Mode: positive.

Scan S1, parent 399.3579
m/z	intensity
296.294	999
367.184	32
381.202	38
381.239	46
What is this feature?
Tentatively pendecamaine, CCCCCCCCCCCCCCCC(=O)NCCC[N+](C)(C)CC(=O)[O-] or a related isomer (C23H46N2O3, [M+H]+). Likely class: Carboxylic acids and derivatives. (p = 0.59). tR 9.2 min.
Chance of each structure for C23H46N2O3 [M+H]+: pendecamaine, CCCCCCCCCCCCCCCC(=O)NCCC[N+](C)(C)CC(=O)[O-]: 0.59 | other: 0.41
Peak assignments: m/z 296.294 C19H38NO+

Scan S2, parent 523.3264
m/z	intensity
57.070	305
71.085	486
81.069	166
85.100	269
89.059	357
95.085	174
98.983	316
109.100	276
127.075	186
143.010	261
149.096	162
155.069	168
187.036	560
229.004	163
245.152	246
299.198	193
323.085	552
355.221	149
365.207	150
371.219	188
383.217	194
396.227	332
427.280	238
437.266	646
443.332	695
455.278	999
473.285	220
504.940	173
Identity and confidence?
Ion C29H47O8+, likely [M+H]+ of C29H46O8; structure open. (p = 0.74). tR 10.5 min.
Peak assignments: m/z 57.070 C4H9+ | m/z 71.085 C5H11+ | m/z 81.069 C6H9+ | m/z 85.100 C6H13+ | m/z 95.085 C7H11+ | m/z 109.100 C8H13+ | m/z 127.075 C7H11O2+ | m/z 149.096 C10H13O+ | m/z 155.069 C8H11O3+ | m/z 245.152 C16H21O2+ | m/z 299.198 C20H27O2+ | m/z 437.266 C28H37O4+ loss of CH10O4 | m/z 455.278 C28H39O5+ loss of CH8O3

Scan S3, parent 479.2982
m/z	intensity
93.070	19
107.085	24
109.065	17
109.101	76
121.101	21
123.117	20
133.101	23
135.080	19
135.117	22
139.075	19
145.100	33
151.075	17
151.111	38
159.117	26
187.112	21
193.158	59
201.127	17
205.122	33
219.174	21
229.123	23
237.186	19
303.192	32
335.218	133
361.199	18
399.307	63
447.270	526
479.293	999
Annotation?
Precursor loses CH4O to 447.270. Low-mass fragments fit 151.111 C10H15O+, 145.100 C11H13+, 109.101 C8H13+. tR 9.4 min.

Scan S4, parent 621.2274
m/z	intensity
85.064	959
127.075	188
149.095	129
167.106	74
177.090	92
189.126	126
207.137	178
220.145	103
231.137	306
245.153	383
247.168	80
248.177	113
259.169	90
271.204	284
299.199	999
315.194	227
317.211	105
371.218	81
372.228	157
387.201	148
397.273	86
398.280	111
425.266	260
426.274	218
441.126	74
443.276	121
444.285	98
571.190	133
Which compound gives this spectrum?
Low-mass fragments fit 149.095 C10H13O+, 127.075 C7H11O2+, 85.064 C5H9O+. tR 10.6 min.

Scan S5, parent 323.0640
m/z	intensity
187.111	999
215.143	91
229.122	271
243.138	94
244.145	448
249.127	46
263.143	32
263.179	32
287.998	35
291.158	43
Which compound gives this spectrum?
Ion formula probably C16H20BrO2+. (p = 0.60). tR 9.0 min.
Chance of each structure for C16H19BrO2 [M+H]+: 6-bromo-2,3-dimethoxy-7-methyl-1-propylnaphthalene, CCCc1c(OC)c(OC)cc2cc(Br)c(C)cc12: 0.18 | COc1cc(C)c(Br)cc1C1(C)CCC(=O)C=C1C: 0.11 | CCC12CC(Br)C(=O)CC1CCc1cc(O)ccc12: 0.06 | other: 0.65
Peak assignments: m/z 187.111 C13H15O+ | m/z 215.143 C15H19O+ | m/z 229.122 C15H17O2+ loss of CH3Br | m/z 243.138 C16H19O2+ loss of HBr | m/z 244.145 C16H20O2+•

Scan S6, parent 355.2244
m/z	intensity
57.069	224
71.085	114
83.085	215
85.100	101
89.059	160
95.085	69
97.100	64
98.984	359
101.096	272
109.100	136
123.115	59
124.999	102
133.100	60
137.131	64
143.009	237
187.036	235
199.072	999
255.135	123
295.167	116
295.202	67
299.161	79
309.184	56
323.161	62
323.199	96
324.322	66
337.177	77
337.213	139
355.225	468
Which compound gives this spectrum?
Ion C16H36O6P+, likely [M+H]+ of C16H35O6P; structure open. Likely class: Organic phosphoric acids and derivatives. (p = 0.90). tR 9.5 min.
Chance of each structure for C16H35O6P [M+H]+: CCCCOCCOP(=O)(OCCCC)OCCOCCCC (in silico): 0.22 | other: 0.78
Peak assignments: m/z 57.069 C4H9+ | m/z 71.085 C5H11+ | m/z 83.085 C6H11+ | m/z 85.100 C6H13+ | m/z 89.059 C4H9O2+ | m/z 95.085 C7H11+ | m/z 97.100 C7H13+ | m/z 98.984 H4O4P+ | m/z 101.096 C6H13O+ | m/z 109.100 C8H13+ | m/z 123.115 C9H15+ | m/z 124.999 C2H6O4P+ | m/z 133.100 C10H13+ | m/z 137.131 C10H17+ | m/z 143.009 C2H8O5P+ | m/z 187.036 C4H12O6P+ | m/z 199.072 C6H16O5P+ | m/z 255.135 C10H24O5P+ | m/z 295.202 C14H32O4P+ loss of C2H4O2 | m/z 299.161 C12H28O6P+ loss of C4H8 | m/z 337.213 C16H34O5P+ loss of H2O | m/z 355.225 C16H36O6P+ (precursor)

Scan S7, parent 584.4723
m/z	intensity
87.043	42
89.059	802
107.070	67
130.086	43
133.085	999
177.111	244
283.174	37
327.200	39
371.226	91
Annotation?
Tentatively CCCCCCCCCCCCCCOCCOCCOCCOCCOCCOCCOCCOCCO or a related isomer (C30H62O9, [M+NH4]+). Likely class: Organooxygen compounds. (p = 0.60). tR 10.6 min.
Chance of each structure for C30H62O9 [M+NH4]+: CCCCCCCCCCCCCCOCCOCCOCCOCCOCCOCCOCCOCCO: 0.60 | other: 0.40
Peak assignments: m/z 87.043 C4H7O2+ | m/z 89.059 C4H9O2+ | m/z 107.070 C4H11O3+ | m/z 133.085 C6H13O3+ | m/z 177.111 C8H17O4+ | m/z 371.226 C16H35O9+

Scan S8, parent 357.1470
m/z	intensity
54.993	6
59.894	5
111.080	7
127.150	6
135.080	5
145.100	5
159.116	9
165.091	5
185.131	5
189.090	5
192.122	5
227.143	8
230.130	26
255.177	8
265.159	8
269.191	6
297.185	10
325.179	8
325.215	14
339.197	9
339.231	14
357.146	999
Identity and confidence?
Low-mass fragments fit 159.116 C12H15+, 135.080 C9H11O+, 111.080 C7H11O+. tR 10.0 min.

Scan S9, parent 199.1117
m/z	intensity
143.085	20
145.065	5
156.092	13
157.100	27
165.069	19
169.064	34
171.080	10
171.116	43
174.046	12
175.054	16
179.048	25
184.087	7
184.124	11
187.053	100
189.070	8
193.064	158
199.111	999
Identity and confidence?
Ion formula probably C14H15O+. Possibly formed in the source. tR 9.7 min.

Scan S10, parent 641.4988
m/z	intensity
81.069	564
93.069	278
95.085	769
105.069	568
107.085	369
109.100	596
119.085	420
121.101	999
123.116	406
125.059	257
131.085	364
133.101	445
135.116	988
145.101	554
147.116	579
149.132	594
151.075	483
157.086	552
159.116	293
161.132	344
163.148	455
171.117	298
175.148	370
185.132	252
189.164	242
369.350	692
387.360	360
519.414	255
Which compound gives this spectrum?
Ion C37H69O8+, likely [M+H]+ of C37H68O8; structure open. (p = 0.87). tR 9.0 min.
Peak assignments: m/z 81.069 C6H9+ | m/z 93.069 C7H9+ | m/z 95.085 C7H11+ | m/z 105.069 C8H9+ | m/z 107.085 C8H11+ | m/z 109.100 C8H13+ | m/z 119.085 C9H11+ | m/z 121.101 C9H13+ | m/z 123.116 C9H15+ | m/z 125.059 C7H9O2+ | m/z 131.085 C10H11+ | m/z 133.101 C10H13+ | m/z 135.116 C10H15+ | m/z 145.101 C11H13+ | m/z 147.116 C11H15+ | m/z 149.132 C11H17+ | m/z 151.075 C9H11O2+ | m/z 157.086 C8H13O3+ | m/z 159.116 C12H15+ | m/z 161.132 C12H17+ | m/z 163.148 C12H19+ | m/z 175.148 C13H19+ | m/z 185.132 C14H17+ | m/z 189.164 C14H21+ | m/z 387.360 C27H47O+

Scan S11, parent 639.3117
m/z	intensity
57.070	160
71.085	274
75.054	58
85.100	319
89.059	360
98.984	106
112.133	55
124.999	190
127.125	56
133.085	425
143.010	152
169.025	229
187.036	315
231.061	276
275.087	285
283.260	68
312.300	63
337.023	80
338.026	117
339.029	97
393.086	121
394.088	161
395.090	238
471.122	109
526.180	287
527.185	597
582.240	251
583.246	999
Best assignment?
Ion formula probably C33H51O8P2+. The selected precursor is its M+2 isotope peak. tR 10.5 min.

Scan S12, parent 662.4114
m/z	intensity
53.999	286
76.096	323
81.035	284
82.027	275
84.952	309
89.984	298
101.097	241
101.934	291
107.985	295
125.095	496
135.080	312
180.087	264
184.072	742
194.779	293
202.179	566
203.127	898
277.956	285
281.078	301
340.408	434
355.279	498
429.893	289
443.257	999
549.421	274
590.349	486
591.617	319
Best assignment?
Low-mass fragments fit 135.080 C9H11O+, 125.095 C8H13O+. tR 10.3 min.

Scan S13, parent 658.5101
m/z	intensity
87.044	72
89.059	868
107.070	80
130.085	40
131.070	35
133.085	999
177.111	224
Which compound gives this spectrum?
Ion C33H72NO11+, likely [M+NH4]+ of C33H68O11; structure open. Likely class: Organooxygen compounds. (p = 0.77). tR 10.3 min.
Chance of each structure for C33H68O11 [M+NH4]+: C13-Alcohol-10-ethoxylate, CCCCCCCCCCCCCOCCOCCOCCOCCOCCOCCOCCOCCOCCOCCO: 0.23 | CCCCCCCCCCCC(C)OCCOCCOCCOCCOCCOCCOCCOCCOCCOCCO: 0.20 | CC(C)CCCCCCCCCCOCCOCCOCCOCCOCCOCCOCCOCCOCCOCCO: 0.05 | other: 0.52
Peak assignments: m/z 87.044 C4H7O2+ | m/z 89.059 C4H9O2+ | m/z 107.070 C4H11O3+ | m/z 133.085 C6H13O3+ | m/z 177.111 C8H17O4+

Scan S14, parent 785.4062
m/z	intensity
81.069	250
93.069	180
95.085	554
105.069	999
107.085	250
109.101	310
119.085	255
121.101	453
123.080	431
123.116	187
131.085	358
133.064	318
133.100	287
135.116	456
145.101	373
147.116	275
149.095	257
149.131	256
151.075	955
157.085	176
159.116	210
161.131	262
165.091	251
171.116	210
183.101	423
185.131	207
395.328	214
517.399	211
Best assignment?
Low-mass fragments fit 171.116 C13H15+, 165.091 C10H13O2+, 161.131 C12H17+, 159.116 C12H15+, 157.085 C8H13O3+, 149.131 C11H17+, 149.095 C10H13O+, 147.116 C11H15+, 145.101 C11H13+, 135.116 C10H15+, 133.100 C10H13+, 131.085 C10H11+, 123.116 C9H15+, 123.080 C8H11O+, 121.101 C9H13+, 119.085 C9H11+, 109.101 C8H13+, 107.085 C8H11+, 105.069 C8H9+, 95.085 C7H11+, 93.069 C7H9+, 81.069 C6H9+. tR 9.0 min.

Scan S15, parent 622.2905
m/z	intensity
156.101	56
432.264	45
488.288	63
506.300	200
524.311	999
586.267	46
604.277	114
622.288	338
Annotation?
Precursor loses H2O to 604.277, H3PO4 to 524.311. Candidate ion formulas, none certain: C33H46NNaO7P+, score 0.54. If right, neutral C33H46NO7P, [M+Na]+. Under C33H46NNaO7P+: fragments: 604.277 C33H44NNaO6P+, 524.311 C33H43NNaO3+, 156.101 C8H14NO2+. tR 9.3 min.

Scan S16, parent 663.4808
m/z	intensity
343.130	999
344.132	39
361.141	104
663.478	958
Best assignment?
Ion formula probably C37H68NaO8+. Another ion of the same compound would help confirm this. tR 9.0 min.

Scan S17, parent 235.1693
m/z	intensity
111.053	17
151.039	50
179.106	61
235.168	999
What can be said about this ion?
Ion C15H23O2+, likely [M+H]+ of C15H22O2; structure open. tR 9.4 min.

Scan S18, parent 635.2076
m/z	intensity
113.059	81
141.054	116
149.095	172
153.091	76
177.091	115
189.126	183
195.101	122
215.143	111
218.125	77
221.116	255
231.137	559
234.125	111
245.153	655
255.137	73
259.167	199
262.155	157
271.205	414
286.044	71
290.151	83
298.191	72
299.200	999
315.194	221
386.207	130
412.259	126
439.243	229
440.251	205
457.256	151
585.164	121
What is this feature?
Low-mass fragments fit 153.091 C9H13O2+, 149.095 C10H13O+, 141.054 C7H9O3+, 113.059 C6H9O2+. tR 10.4 min.

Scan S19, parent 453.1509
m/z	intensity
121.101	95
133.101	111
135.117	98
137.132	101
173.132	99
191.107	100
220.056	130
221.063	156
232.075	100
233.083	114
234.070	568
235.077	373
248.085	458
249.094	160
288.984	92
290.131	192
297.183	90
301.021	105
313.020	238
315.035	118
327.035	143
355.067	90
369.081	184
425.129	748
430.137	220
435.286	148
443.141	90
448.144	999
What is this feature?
Low-mass fragments fit 173.132 C13H17+, 137.132 C10H17+, 135.117 C10H15+, 133.101 C10H13+, 121.101 C9H13+. tR 9.7 min.

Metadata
Source given for the study: environmental samples
Mass spectrometer: LTQ Orbitrap Elite
Material: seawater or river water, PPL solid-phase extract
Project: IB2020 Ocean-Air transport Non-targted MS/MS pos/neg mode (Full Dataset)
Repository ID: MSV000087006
